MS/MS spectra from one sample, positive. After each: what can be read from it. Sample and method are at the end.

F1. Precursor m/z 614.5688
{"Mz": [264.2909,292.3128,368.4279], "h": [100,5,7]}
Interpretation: Tentative composition C37H76NO5+. Much of the strong signal is not assigned to this ion. Retention 3789 s.

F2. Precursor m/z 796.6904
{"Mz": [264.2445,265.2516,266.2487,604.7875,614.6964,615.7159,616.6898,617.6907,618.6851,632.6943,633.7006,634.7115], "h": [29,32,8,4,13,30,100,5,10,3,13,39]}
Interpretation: Tentative composition C48H92NO7+. The selected precursor is its M+2 isotope peak. Retention 3796 s.

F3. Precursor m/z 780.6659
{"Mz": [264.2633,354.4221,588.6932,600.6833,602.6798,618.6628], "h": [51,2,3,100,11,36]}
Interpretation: Tentative composition C47H90NO7+. Retention 3730 s.

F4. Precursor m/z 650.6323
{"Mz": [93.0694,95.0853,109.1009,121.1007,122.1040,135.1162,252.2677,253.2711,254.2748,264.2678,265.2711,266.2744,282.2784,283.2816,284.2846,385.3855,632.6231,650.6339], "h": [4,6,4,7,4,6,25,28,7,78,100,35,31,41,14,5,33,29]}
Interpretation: Tentative composition C42H82NO3+. The selected precursor is its M+2 isotope peak. Retention 3768 s.

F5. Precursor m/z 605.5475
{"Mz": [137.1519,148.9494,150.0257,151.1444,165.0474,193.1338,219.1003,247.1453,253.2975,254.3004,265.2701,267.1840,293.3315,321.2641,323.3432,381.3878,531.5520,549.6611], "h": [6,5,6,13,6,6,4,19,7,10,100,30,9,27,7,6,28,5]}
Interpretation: The ion is C39H73O4+. A better scan would help confirm this. Retention 3804 s.

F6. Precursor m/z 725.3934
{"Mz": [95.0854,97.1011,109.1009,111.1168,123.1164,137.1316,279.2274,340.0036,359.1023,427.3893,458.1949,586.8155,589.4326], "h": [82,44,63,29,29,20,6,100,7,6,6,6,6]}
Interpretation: By mass alone: 137.1316 C10H17+, 123.1164 C9H15+, 111.1168 C8H15+, 109.1009 C8H13+, 97.1011 C7H13+, 95.0854 C7H11+. Retention 3732 s.

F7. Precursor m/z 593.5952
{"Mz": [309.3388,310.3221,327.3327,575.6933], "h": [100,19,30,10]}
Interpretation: [M+H]+ of C38H76N2O2; a weak lead is CCCCCCCCCCCCCCCCCC(=O)NCCNC(=O)CCCCCCCCCCCCCCCCC or something close to it. (p = 0.55). Retention 3752 s.
Ranked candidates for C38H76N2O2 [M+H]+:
  CCCCCCCCCCCCCCCCCC(=O)NCCNC(=O)CCCCCCCCCCCCCCCCC (0.55)
  something else (0.45)

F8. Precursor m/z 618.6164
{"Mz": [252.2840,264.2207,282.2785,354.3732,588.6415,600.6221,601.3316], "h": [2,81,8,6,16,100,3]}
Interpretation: The ion is C41H80NO2+. A better scan would help confirm this. Much of the strong signal is not assigned to this ion. Retention 3734 s.

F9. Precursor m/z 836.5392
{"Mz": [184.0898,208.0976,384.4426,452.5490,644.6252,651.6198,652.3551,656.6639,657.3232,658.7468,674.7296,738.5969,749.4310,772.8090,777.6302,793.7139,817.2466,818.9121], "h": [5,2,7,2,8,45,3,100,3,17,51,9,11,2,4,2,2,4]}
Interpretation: Tentative composition C46H79NO10P+. A better scan would help confirm this. Retention 3783 s.

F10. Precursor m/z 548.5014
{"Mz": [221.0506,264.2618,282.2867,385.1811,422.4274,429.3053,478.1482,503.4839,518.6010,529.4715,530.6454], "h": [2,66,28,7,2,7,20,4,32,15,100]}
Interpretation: Tentative composition C35H66NO3+. A better scan would help confirm this. Retention 3711 s.

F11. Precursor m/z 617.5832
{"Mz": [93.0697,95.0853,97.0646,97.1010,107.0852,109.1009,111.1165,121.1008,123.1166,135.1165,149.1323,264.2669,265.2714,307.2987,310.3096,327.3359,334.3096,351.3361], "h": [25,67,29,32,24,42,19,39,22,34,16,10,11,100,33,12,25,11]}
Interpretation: Candidate ion formulas, none certain: C41H77O3+ 0.85. If right, neutral C41H76O3, [M+H]+. If C41H77O3+: fragment formulas: 307.2987 C21H39O+, 149.1323 C11H17+, 135.1165 C10H15+, 123.1166 C9H15+, 121.1008 C9H13+, 111.1165 C8H15+, 109.1009 C8H13+, 107.0852 C8H11+, 97.1010 C7H13+, 97.0646 C6H9O+, 95.0853 C7H11+, 93.0697 C7H9+. Retention 3744 s.

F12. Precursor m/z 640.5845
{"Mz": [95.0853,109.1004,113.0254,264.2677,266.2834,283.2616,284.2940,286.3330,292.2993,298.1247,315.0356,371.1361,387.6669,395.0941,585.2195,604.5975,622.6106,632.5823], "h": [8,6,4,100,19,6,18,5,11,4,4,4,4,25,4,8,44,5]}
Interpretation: Tentatively the lipid Cer 39:1;O4 (C39H77NO5, [M+H]+). (p = 0.79). Retention 3800 s.
Assigned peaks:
  95.0853 = C7H11+
  109.1004 = C8H13+
  264.2677 = C18H34N+
  266.2834 = C18H36N+
  283.2616 = C18H35O2+
  284.2940 = C18H38NO+
  292.2993 = C20H38N+

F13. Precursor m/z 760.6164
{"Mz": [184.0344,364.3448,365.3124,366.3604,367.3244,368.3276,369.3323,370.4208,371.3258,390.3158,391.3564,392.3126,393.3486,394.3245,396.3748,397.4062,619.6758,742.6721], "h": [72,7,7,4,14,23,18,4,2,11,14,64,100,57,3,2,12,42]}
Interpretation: Tentative composition C43H87NO7P+. A better scan would help confirm this. Retention 3743 s.

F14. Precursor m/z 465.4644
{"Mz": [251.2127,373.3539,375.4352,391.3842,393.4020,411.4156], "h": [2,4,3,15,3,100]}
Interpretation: Tentative composition C31H61O2+. This ion alone may not settle the call. Retention 3747 s.

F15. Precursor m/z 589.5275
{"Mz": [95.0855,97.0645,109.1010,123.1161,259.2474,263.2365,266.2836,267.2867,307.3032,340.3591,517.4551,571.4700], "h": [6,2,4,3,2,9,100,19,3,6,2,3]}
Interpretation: Tentative composition C37H69N2O3+. This ion alone may not settle the call. (p = 0.69). Retention 3715 s.
Assigned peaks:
  95.0855 = C7H11+
  109.1010 = C8H13+
  263.2365 = C18H31O+
  266.2836 = C18H36N+

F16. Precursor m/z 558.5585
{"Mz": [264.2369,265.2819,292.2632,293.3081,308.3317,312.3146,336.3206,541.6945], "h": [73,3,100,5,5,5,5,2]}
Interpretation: Tentative composition C38H72NO+. (p = 0.76). Retention 3686 s.
Assigned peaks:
  292.2632 = C19H34NO+
  308.3317 = C21H42N+

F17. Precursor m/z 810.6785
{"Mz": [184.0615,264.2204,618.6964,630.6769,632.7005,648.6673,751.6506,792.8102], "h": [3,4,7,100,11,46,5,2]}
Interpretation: The ion is C48H92NO8+. A better scan would help confirm this. Retention 3789 s.

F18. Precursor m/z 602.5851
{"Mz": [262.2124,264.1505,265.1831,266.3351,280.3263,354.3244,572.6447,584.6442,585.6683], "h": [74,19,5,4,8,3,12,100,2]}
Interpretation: The ion is C40H76NO2+. A better scan would help confirm this. Much of the strong signal is not assigned to this ion. Retention 3726 s.

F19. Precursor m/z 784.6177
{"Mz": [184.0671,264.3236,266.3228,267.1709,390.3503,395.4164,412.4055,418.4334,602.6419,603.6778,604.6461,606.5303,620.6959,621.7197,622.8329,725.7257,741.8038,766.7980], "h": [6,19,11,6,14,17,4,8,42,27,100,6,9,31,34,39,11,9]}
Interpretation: Tentative composition C45H87NO7P+. Retention 3743 s.

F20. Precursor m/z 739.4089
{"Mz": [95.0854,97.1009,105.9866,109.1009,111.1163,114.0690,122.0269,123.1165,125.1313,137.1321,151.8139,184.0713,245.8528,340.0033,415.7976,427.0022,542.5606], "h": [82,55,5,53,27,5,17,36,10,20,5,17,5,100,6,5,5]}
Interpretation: By mass alone: 137.1321 C10H17+, 123.1165 C9H15+, 111.1163 C8H15+, 109.1009 C8H13+, 97.1009 C7H13+, 95.0854 C7H11+. Retention 3792 s.

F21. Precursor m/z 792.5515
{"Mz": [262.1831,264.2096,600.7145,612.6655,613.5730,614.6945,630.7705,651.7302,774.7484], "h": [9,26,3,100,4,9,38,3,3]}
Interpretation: The ion is C45H79NO8P+. A better scan would help confirm this. Much of the strong signal is not assigned to this ion. Retention 3741 s.

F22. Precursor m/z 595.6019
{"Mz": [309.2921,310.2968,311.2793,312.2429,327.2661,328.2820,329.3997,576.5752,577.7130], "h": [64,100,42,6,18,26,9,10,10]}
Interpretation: Tentative composition C38H77N2O2+. The selected precursor is its M+2 isotope peak. Retention 3759 s.

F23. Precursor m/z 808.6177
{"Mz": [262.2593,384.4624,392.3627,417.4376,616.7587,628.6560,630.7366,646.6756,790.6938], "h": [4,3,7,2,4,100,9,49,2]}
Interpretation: The ion is C47H87NO7P+. A better scan would help confirm this. Retention 3696 s.

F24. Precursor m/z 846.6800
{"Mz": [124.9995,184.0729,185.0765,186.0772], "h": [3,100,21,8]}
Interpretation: Tentatively the lipid PC 40:1 (C48H94NO8P, [M+H]+). The selected precursor is its M+2 isotope peak. (p = 0.61). Retention 3790 s.

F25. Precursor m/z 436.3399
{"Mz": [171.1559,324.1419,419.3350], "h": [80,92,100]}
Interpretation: Tentative composition C26H46NO4+. Retention 3816 s.

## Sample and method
Organism or sample type: Mus musculus
Instrument: LTQ Orbitrap Velos
Material: brain cortex
Strain: C57BL/6J
Treatment: West Nile virus E218A mutant
Extract: MPLEx chloroform/methanol, lipid phase
Time: 1 days
Method: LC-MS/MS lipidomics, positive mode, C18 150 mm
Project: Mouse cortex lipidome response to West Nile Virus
